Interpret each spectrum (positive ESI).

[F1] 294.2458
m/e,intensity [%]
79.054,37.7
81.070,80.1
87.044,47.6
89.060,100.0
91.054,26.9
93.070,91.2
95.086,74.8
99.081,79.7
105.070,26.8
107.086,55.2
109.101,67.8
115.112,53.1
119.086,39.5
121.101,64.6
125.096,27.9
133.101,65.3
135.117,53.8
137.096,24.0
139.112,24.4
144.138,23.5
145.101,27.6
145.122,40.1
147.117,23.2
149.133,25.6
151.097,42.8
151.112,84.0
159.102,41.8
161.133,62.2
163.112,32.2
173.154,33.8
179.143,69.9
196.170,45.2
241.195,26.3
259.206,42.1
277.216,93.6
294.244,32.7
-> Small ions: 93.070 C7H9+, 91.054 C7H7+, 89.060 C4H9O2+, 87.044 C4H7O2+, 81.070 C6H9+, 79.054 C6H7+. Retention 5.8 min.

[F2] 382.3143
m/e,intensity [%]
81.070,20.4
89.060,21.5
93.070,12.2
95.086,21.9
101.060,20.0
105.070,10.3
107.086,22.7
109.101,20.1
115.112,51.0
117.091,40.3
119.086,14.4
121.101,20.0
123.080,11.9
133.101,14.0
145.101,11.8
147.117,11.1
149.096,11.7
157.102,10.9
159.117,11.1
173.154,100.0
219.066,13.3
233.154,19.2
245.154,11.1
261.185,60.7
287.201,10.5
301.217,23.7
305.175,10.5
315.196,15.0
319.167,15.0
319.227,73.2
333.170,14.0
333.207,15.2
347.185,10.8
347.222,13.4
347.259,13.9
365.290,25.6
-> Small ions: 173.154 C10H21O2+, 159.117 C12H15+, 157.102 C12H13+, 147.117 C11H15+, 145.101 C11H13+, 133.101 C10H13+, 123.080 C8H11O+, 121.101 C9H13+, 119.086 C9H11+, 117.091 C6H13O2+, 115.112 C7H15O+, 109.101 C8H13+, 107.086 C8H11+, 105.070 C8H9+, 101.060 C5H9O2+, 95.086 C7H11+, 93.070 C7H9+, 89.060 C4H9O2+, 81.070 C6H9+. Retention 5.8 min.

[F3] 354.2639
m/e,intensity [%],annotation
81.070,17.3,C6H9+
87.044,73.4,C4H7O2+
93.070,19.5,C7H9+
95.086,24.5,C7H11+
103.075,24.8,C5H11O2+
107.086,23.5,C8H11+
109.065,11.5,C7H9O+
109.101,23.0,C8H13+
111.080,11.5,C7H11O+
119.086,15.5,C9H11+
121.065,30.0,C8H9O+
121.101,21.2,C9H13+
123.081,11.3,C8H11O+
123.117,12.4,C9H15+
133.101,19.0,C10H13+
135.081,53.8,C9H11O+
135.117,14.6,C10H15+
145.101,11.9,C11H13+
147.081,29.1,C10H11O+
149.097,12.0,C10H13O+
159.117,11.4,C12H15+
163.076,19.8,C10H11O2+
165.091,17.9,C10H13O2+
179.107,13.9,C11H15O2+
193.123,11.5,C12H17O2+
207.102,100.0,
235.169,14.1,C15H23O2+
245.154,12.0,
259.170,12.1,C17H23O2+ (C3H13NO2 lost)
277.180,13.4,C17H25O3+ (C3H11NO lost)
287.200,26.3,C19H27O2+ (CH9NO2 lost)
291.232,11.8,C19H31O2+ (CH5NO2 lost)
301.215,24.7,C20H29O2+ (2 H2O + NH3 lost)
305.175,14.1,
319.227,71.4,C20H31O3+ (H2O + NH3 lost)
337.237,29.3,C20H33O4+ (NH3 lost)
-> C20H36NO4+; most likely C20H32O4 as [M+NH4]+. No structure assigned. Confidence 0.75. Retention 5.9 min.

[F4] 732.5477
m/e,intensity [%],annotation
87.044,3.1,
97.065,4.4,C6H9O+
99.081,6.3,C6H11O+
101.096,4.6,C6H13O+
115.075,19.1,C6H11O2+
117.091,100.0,C6H13O2+
175.133,42.8,C9H19O3+
233.175,15.5,C12H25O4+
291.217,4.0,C15H31O5+
-> [M+NH4]+ of C36H74O13, probably PPG (12), CC(O)COC(C)COC(C)COC(C)COC(C)COC(C)COC(C)COC(C)COC(C)COC(C)COC(C)COC(C)CO. Class: Organooxygen compounds. Confidence 0.89. Retention 5.8 min.
Structure candidates for C36H74O13 [M+NH4]+, most likely first: PPG (12), CC(O)COC(C)COC(C)COC(C)COC(C)COC(C)COC(C)COC(C)COC(C)COC(C)COC(C)COC(C)CO 89%; other 11%

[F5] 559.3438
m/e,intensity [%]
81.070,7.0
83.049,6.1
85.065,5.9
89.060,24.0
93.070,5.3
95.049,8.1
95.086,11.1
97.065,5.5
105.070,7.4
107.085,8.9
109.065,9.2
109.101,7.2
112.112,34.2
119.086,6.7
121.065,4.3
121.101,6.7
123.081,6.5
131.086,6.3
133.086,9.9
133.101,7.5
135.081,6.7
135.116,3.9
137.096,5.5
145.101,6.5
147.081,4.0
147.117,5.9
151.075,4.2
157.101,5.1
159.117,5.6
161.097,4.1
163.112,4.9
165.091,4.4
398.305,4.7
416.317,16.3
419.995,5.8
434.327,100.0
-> Small ions: 159.117 C12H15+, 157.101 C12H13+, 147.117 C11H15+, 145.101 C11H13+, 137.096 C9H13O+, 135.081 C9H11O+, 133.101 C10H13+, 133.086 C6H13O3+, 131.086 C10H11+, 123.081 C8H11O+, 121.101 C9H13+, 119.086 C9H11+, 112.112 C7H14N+, 109.101 C8H13+, 109.065 C7H9O+, 107.085 C8H11+, 105.070 C8H9+, 97.065 C6H9O+, 95.086 C7H11+, 93.070 C7H9+, 89.060 C4H9O2+, 85.065 C5H9O+, 83.049 C5H7O+, 81.070 C6H9+. Retention 5.8 min.

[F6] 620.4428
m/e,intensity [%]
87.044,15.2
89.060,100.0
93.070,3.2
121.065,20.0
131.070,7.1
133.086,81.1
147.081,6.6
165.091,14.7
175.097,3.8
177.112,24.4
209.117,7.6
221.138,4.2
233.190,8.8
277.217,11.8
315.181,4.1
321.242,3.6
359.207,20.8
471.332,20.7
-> Small ions: 133.086 C6H13O3+, 131.070 C6H11O3+, 121.065 C8H9O+, 89.060 C4H9O2+, 87.044 C4H7O2+. Retention 5.8 min.

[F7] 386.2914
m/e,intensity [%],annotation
81.070,7.9,C6H9+
93.070,3.0,
95.086,3.8,
98.097,25.4,C6H12N+
99.081,6.3,C6H11O+
107.086,3.1,
109.101,3.3,
111.044,4.7,C6H7O2+
111.117,7.9,C8H15+
116.107,11.4,C6H14NO+
127.112,3.1,
198.149,32.2,C11H20NO2+
210.149,9.2,C12H20NO2+
226.144,100.0,C12H20NO3+
242.176,7.3,C13H24NO3+
258.170,45.6,C13H24NO4+
314.233,4.7,C17H32NO4+ (C4H8O lost)
386.292,6.0,C21H40NO5+ (precursor)
-> C21H40NO5+; most likely C21H39NO5 as [M+H]+. No structure assigned. Confidence 0.87. Retention 5.9 min.

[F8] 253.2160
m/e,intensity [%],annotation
81.070,15.4,C6H9+
83.086,16.7,C6H11+
85.065,38.0,C5H9O+
93.070,12.1,C7H9+
95.086,26.0,C7H11+
105.033,15.4,
107.086,30.7,C8H11+
109.101,20.2,C8H13+
113.060,19.5,C6H9O2+
119.086,17.6,C9H11+
121.101,23.4,C9H13+
123.117,10.4,C9H15+
125.096,23.5,C8H13O+
127.075,17.4,C7H11O2+
133.101,12.8,C10H13+
135.117,46.1,C10H15+
137.096,10.7,C9H13O+
141.091,57.4,C8H13O2+
149.132,11.7,C11H17+
151.112,12.0,C10H15O+
153.127,17.7,C10H17O+
159.117,10.2,
167.143,9.5,C11H19O+ (C5H10O lost)
175.075,77.9,
175.148,14.4,C13H19+ (C3H10O2 lost)
177.128,9.9,
191.179,12.9,C14H23+ (C2H6O2 lost)
193.101,10.2,
193.159,10.7,C13H21O+ (C3H8O lost)
197.154,21.5,C12H21O2+ (C4H8 lost)
209.154,16.5,C13H21O2+ (C3H8 lost)
209.190,24.5,C14H25O+ (C2H4O lost)
221.154,15.2,
235.112,100.0,
235.169,19.3,
253.216,43.5,C16H29O2+ (precursor)
-> Tentative composition C16H29O2+. Confidence 0.75. Retention 5.7 min.

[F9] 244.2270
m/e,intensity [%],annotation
81.070,17.7,C6H9+
83.086,13.2,C6H11+
85.101,19.3,C6H13+
93.070,3.8,
95.086,40.6,C7H11+
96.089,3.5,
97.101,9.2,C7H13+
99.080,3.3,
107.086,3.9,
109.101,27.7,C8H13+
110.105,3.2,
121.101,7.3,C9H13+
123.117,13.0,C9H15+
124.120,4.1,
135.117,6.5,
149.133,7.2,C11H17+ (C3H13NO2 lost)
151.148,10.9,C11H19+ (C3H11NO2 lost)
183.174,9.0,C12H23O+ (C2H7NO lost)
191.180,15.1,C14H23+ (2 H2O + NH3 lost)
194.198,3.3,
198.149,3.2,
202.087,3.3,
226.129,7.1,
226.183,5.2,
226.217,28.0,C14H28NO+ (H2O lost)
227.201,100.0,C14H27O2+ (NH3 lost)
244.227,80.2,C14H30NO2+ (precursor)
-> [M+H]+ of C14H29NO2; probably N-lauroylethanolamine, CCCCCCCCCCCC(=O)NCCO or a near isomer. Class: Organonitrogen compounds. Confidence 0.71. Retention 5.8 min.

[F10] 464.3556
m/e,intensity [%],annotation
81.070,10.7,C6H9+
83.049,5.6,C5H7O+
83.086,16.1,C6H11+
85.065,6.6,C5H9O+
89.060,56.7,
91.054,7.5,C7H7+
93.070,20.1,C7H9+
95.049,6.7,C6H7O+
95.086,28.0,C7H11+
97.065,8.7,C6H9O+
105.070,8.8,C8H9+
107.086,33.5,C8H11+
109.065,5.5,C7H9O+
109.101,28.5,C8H13+
111.081,7.5,C7H11O+
119.086,12.7,C9H11+
121.101,32.1,C9H13+
123.081,7.7,C8H11O+
123.117,7.9,C9H15+
125.096,8.8,C8H13O+
129.018,5.6,C5H5O4+
133.086,38.1,
133.101,9.5,C10H13+
135.081,5.8,C9H11O+
135.117,100.0,C10H15+
137.096,5.6,C9H13O+
145.101,5.6,C11H13+
149.133,13.1,C11H17+
151.097,14.6,C6H15O4+
153.128,12.0,C10H17O+
177.113,7.5,
191.180,32.0,C14H23+
195.123,81.1,C8H19O5+
209.190,7.5,C14H25O+
239.149,42.9,C10H23O6+
383.246,16.1,
-> C24H50NO7+; most likely C24H46O7 as [M+NH4]+. No structure assigned. Confidence 0.86. Retention 5.7 min.

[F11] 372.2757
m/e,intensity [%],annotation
81.070,6.1,C6H9+
87.044,80.4,C4H7O2+
88.076,16.0,
91.054,7.0,C7H7+
93.070,10.2,C7H9+
95.086,8.4,C7H11+
99.044,4.2,C5H7O2+
106.086,4.2,
107.086,8.5,C8H11+
109.065,3.8,
109.101,8.7,C8H13+
119.049,8.4,C8H7O+
119.086,4.2,C9H11+
121.065,30.1,C8H9O+
121.101,5.0,C9H13+
123.117,4.3,C9H15+
131.070,6.7,C6H11O3+
133.065,4.9,C9H9O+
133.101,4.8,C10H13+
135.080,47.3,C9H11O+
137.096,3.7,
139.075,5.0,C8H11O2+
145.065,7.3,C10H9O+
147.080,26.3,C10H11O+
161.096,7.2,C11H13O+
163.075,8.1,C10H11O2+
165.091,13.9,C10H13O2+
179.107,12.0,C11H15O2+
189.091,5.6,C12H13O2+
207.102,100.0,
243.122,4.1,C12H19O5+
247.206,5.8,C17H27O+
283.263,4.8,C18H35O2+ (C2H3NO3 lost)
311.294,6.9,
319.227,41.0,C20H31O3+ (2 H2O + NH3 lost)
354.264,10.2,C20H36NO4+ (H2O lost)
-> Tentative composition C20H38NO5+. Confidence 0.84. Retention 5.9 min.

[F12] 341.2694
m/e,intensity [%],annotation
81.070,10.3,C6H9+
83.086,6.8,C6H11+
85.065,4.7,C5H9O+
89.060,100.0,
91.054,5.7,C7H7+
93.070,11.7,C7H9+
95.049,4.7,C6H7O+
95.086,22.2,C7H11+
96.089,6.2,
97.065,4.3,C6H9O+
99.044,19.6,C5H7O2+
105.070,5.9,C8H9+
107.086,16.0,C8H11+
109.065,7.2,C7H9O+
109.101,11.4,C8H13+
111.080,5.0,C7H11O+
113.096,7.5,C7H13O+
119.086,7.8,C9H11+
121.065,9.8,C8H9O+
121.101,14.4,C9H13+
123.080,5.2,C8H11O+
123.117,4.6,C9H15+
125.096,6.3,C8H13O+
133.086,64.5,
135.117,22.4,C10H15+
145.101,5.2,C11H13+
147.080,4.5,C10H11O+
149.096,15.5,C10H13O+
149.132,4.7,C11H17+
157.102,4.6,C12H13+
161.096,6.2,C11H13O+
209.190,12.6,C14H25O+
288.204,9.4,
296.295,13.1,
306.214,12.1,
323.201,5.7,
-> [M+H]+ of C20H36O4; a weak lead is 3-[(Z)-tetradec-9-enoyl]oxyhexanoic acid, CCCCC=CCCCCCCCC(=O)OC(CCC)CC(=O)O or something close to it. Confidence 0.53. Retention 5.7 min.
Structure candidates for C20H36O4 [M+H]+, most likely first: 3-[(Z)-tetradec-9-enoyl]oxyhexanoic acid, CCCCC=CCCCCCCCC(=O)OC(CCC)CC(=O)O 20%; other 80%

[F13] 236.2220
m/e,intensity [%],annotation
83.086,13.3,C6H11+
89.060,100.0,
101.096,27.4,C6H13O+ (piece *CCOCCCC)
107.070,22.0,C4H11O3+
145.122,30.0,
163.133,22.9,C8H19O3+ (piece *OCCOCCOCCCC)
219.196,33.2,C12H27O3+ (NH3 lost)
-> [M+NH4]+ of C12H26O3, probably 1-[2-(2-butoxyethoxy)ethoxy]butane, CCCCOCCOCCOCCCC. Class: Organooxygen compounds. Confidence 0.80. Retention 5.9 min.
Structure candidates for C12H26O3 [M+NH4]+, most likely first: 1-[2-(2-butoxyethoxy)ethoxy]butane, CCCCOCCOCCOCCCC 80%; other 20%

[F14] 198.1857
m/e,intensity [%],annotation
86.060,14.8,C4H8NO+
91.054,1.1,C7H7+
120.081,13.4,
170.154,1.7,C10H20NO+ (C2H4 lost)
198.185,100.0,C12H24NO+ (precursor)
-> C12H24NO+; most likely C12H23NO as [M+H]+. No structure assigned. Confidence 0.83. Retention 5.7 min.
Structure candidates for C12H23NO [M+H]+, most likely first: Azacyclotridecan-2-one, O=C1CCCCCCCCCCCN1 16%; other 84%

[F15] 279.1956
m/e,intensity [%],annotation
81.070,49.6,C6H9+
93.070,30.1,C7H9+
95.086,64.5,C7H11+
105.070,27.8,C8H9+
107.086,37.1,C8H11+
109.065,20.7,C7H9O+
109.101,47.9,C8H13+
119.086,27.8,C9H11+
121.101,38.3,C9H13+
123.080,21.0,C8H11O+
123.117,20.5,C9H15+
131.086,20.8,C10H11+
133.101,26.8,C10H13+
135.117,29.1,C10H15+
137.096,15.2,C9H13O+
145.101,24.9,C11H13+
147.117,25.8,C11H15+
149.023,100.0,
149.096,16.1,C10H13O+
149.133,15.4,C11H17+
159.117,29.8,C12H15+
161.132,19.7,C12H17+
163.112,25.6,C11H15O+
173.132,15.2,C13H17+
187.148,16.6,C14H19+ (C3H8O3 lost)
201.164,20.9,C15H21+ (C2H6O3 lost)
205.122,37.8,C13H17O2+ (C4H10O lost)
219.118,15.4,
219.139,21.9,
219.174,42.7,C15H23O+ (C2H4O2 lost)
247.133,19.3,
247.170,34.1,C16H23O2+ (CH4O lost)
251.143,28.4,
261.186,60.2,C17H25O2+ (H2O lost)
262.081,77.7,
279.199,46.7,C17H27O3+ (precursor)
-> Composition C17H27O3+; not identified further. Confidence 0.99. Retention 5.8 min.

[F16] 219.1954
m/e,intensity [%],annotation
83.086,13.4,C6H11+
89.060,100.0,
101.096,21.3,C6H13O+
107.070,15.4,C4H11O3+
145.122,6.9,C8H17O2+ (C4H10O lost)
159.117,5.3,
161.133,3.8,
163.133,5.0,C8H19O3+ (C4H8 lost)
-> [M+H]+ of C12H26O3; a weak lead is 1-[2-(2-butoxyethoxy)ethoxy]butane, CCCCOCCOCCOCCCC or something close to it. Class: Organooxygen compounds. Confidence 0.51. Retention 5.9 min.

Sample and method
Source given for the study: environmental samples
Acquired on: Q Exactive
Study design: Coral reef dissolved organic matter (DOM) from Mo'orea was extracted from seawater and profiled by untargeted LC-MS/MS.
Setting: coral reef, Mo'orea
Material: seawater DOM (PPL extract)
Method: Q Exactive LC-MS/MS, PPL extract
Data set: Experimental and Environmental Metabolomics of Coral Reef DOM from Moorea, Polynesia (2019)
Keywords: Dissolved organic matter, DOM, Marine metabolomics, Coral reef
